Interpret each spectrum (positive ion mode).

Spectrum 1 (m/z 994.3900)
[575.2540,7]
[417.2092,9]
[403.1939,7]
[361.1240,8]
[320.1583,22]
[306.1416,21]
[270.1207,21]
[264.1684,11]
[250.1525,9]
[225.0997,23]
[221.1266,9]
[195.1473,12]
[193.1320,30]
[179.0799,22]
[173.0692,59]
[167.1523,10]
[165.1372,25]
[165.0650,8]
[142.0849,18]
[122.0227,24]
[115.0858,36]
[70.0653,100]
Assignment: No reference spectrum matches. No confident formula. By mass alone: 165.1372 C10H17N2+, 115.0858 C5H11N2O+, 70.0653 C4H8N+. Commonly read as 70.0653 (proline immonium), though other structures fit. Eluted at 800 s.

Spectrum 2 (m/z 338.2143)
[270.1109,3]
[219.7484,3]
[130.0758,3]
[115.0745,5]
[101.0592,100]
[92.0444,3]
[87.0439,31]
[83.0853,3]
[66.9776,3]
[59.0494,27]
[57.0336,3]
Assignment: Best ion formula, uncertain: C15H32NO7+. Eluted at 800 s.
Structure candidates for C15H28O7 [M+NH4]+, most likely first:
- 2-[2-[2-(2-acetyloxypropoxy)propoxy]propoxy]ethyl acetate, CC(=O)OCCOCC(C)OCC(C)OCC(C)OC(C)=O 0.15
- other 0.85
Fragment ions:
- 115.0745 C6H11O2+
- 101.0592 C5H9O2+
- 87.0439 C4H7O2+
- 59.0494 C3H7O+

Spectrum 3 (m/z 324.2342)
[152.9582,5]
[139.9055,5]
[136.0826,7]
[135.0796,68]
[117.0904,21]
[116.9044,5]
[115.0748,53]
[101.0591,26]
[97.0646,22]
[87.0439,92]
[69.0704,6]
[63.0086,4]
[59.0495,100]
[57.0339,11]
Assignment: Likely formula C15H30O6 ([M+NH4]+, ion C15H34NO6+). Eluted at 821 s.
Fragment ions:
- 135.0796 C9H11O+ loss of C6H23NO5
- 117.0904 C6H13O2+
- 115.0748 C6H11O2+
- 101.0591 C5H9O2+
- 97.0646 C6H9O+
- 87.0439 C4H7O2+
- 59.0495 C3H7O+
- 57.0339 C3H5O+

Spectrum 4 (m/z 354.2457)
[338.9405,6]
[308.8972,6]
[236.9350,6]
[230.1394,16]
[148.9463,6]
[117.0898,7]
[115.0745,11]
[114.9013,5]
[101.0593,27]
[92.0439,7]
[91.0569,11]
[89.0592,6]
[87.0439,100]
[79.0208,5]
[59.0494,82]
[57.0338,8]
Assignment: Likely formula C16H32O7 ([M+NH4]+, ion C16H36NO7+). Eluted at 830 s.
Fragment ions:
- 117.0898 C6H13O2+
- 115.0745 C6H11O2+
- 101.0593 C5H9O2+
- 89.0592 C4H9O2+
- 87.0439 C4H7O2+
- 59.0494 C3H7O+
- 57.0338 C3H5O+

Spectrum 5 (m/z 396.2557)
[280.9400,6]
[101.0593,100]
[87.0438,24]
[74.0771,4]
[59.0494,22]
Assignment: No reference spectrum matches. Candidate ion formulas, none certain: C18H38NO8+ (81% of fragment height). The first would be C18H34O8 as [M+NH4]+. Assuming C18H38NO8+: fragment formulas: 101.0593 C5H9O2+, 87.0438 C4H7O2+, 59.0494 C3H7O+. Eluted at 831 s.

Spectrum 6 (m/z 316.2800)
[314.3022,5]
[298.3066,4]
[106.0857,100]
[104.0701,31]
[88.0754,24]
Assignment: Likely formula C18H37NO3 ([M+H]+, ion C18H38NO3+). Eluted at 831 s.
Structure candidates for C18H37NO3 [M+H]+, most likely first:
- N,N-bis(2-hydroxyethyl)tetradecanamide, CCCCCCCCCCCCCC(=O)N(CCO)CCO 0.45
- other 0.55
Fragment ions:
- 106.0857 C4H12NO2+
- 104.0701 C4H10NO2+
- 88.0754 C4H10NO+

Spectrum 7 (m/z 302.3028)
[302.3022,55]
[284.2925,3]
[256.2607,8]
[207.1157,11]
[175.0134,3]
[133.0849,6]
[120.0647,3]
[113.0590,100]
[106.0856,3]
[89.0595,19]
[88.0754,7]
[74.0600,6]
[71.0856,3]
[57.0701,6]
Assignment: Composition C18H40NO2+; not identified further. Eluted at 831 s.

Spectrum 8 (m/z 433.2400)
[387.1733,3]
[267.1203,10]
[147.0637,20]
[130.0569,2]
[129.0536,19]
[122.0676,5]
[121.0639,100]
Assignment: Best ion formula, uncertain: C24H34NO6+. The selected precursor is its M+1 isotope peak. Eluted at 835 s.

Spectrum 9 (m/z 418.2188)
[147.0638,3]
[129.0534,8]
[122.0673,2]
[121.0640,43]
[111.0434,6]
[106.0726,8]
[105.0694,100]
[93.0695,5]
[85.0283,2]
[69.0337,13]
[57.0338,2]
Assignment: Likely formula C23H28O6 ([M+NH4]+, ion C23H32NO6+). Eluted at 840 s.
Structure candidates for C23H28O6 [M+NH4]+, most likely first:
- Cc1ccc(C2OC(C(O)CO)C3OC(c4ccc(C)cc4)OC(C)C3O2)cc1 (in silico) 0.08
- Cc1ccc(C2COC3COC(c4ccc(C)cc4)OC3C(C(O)CO)O2)cc1 0.04
- Cc1ccc(C2OC3COC(c4ccc(C)c(C)c4)OC3C(C(O)CO)O2)cc1 0.04
- other 0.84
Fragment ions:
- 129.0534 C6H9O3+
- 121.0640 C8H9O+
- 111.0434 C6H7O2+
- 105.0694 C8H9+
- 93.0695 C7H9+
- 69.0337 C4H5O+

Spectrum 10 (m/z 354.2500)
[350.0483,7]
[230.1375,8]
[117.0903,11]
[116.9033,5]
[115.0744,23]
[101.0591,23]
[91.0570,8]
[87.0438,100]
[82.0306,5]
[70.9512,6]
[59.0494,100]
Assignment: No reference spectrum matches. No confident formula. By mass alone: 117.0903 C6H13O2+, 115.0744 C6H11O2+, 101.0591 C5H9O2+, 87.0438 C4H7O2+, 59.0494 C3H7O+. Eluted at 842 s.

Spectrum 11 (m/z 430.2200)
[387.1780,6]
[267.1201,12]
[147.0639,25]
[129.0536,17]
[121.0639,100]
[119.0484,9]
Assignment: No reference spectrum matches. Candidate ion formulas, none certain: C24H32NO6+ (100% of fragment height). Assuming C24H32NO6+: assigned ions: 387.1780 C22H27O6+, 267.1201 C14H19O5+, 147.0639 C6H11O4+, 129.0536 C6H9O3+, 121.0639 C8H9O+, 119.0484 C8H7O+. Eluted at 844 s.

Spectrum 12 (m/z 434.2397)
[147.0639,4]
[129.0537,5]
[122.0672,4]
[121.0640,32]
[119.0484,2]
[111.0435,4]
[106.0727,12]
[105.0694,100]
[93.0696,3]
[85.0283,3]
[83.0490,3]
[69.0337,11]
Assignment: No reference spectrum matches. Candidate ion formulas, none certain: C26H32N3O3+ (93% of fragment height). The first would be C26H31N3O3 as [M+H]+. Assuming C26H32N3O3+: peaks explained: 129.0537 C6H9O3+, 121.0640 C8H9O+, 105.0694 C8H9+, 69.0337 C4H5O+. Eluted at 845 s.

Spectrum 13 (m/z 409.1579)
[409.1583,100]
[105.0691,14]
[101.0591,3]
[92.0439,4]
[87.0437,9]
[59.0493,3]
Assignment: Likely formula C22H26O6 ([M+Na]+, ion C22H26NaO6+). This ion alone may not settle the call. Eluted at 845 s.
Fragment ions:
- 409.1583 precursor
- 105.0691 C8H9+
- 101.0591 C5H9O2+
- 87.0437 C4H7O2+
- 59.0493 C3H7O+

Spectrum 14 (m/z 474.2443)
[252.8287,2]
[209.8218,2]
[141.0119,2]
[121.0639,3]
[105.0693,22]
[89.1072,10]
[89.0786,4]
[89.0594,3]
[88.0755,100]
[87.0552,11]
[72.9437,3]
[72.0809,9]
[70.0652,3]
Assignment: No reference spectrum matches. No confident formula. By mass alone: 105.0693 C8H9+, 89.1072 C4H13N2+, 88.0755 C4H10NO+, 87.0552 C3H7N2O+, 72.0809 C4H10N+. Eluted at 845 s.

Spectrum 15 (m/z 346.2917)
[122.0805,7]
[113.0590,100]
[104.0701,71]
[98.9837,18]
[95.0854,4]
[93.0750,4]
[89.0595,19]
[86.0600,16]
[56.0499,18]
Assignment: Best ion formula, uncertain: C19H40NO4+. Eluted at 846 s.
Fragment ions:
- 122.0805 C4H12NO3+
- 113.0590 C6H9O2+
- 104.0701 C4H10NO2+
- 86.0600 C4H8NO+
- 56.0499 C3H6N+

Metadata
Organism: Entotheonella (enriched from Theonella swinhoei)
Mass spectrometer: Q Exactive
Project: Theonella swinhoei (yellow chemotype) and Entotheonella enriched cell fractions
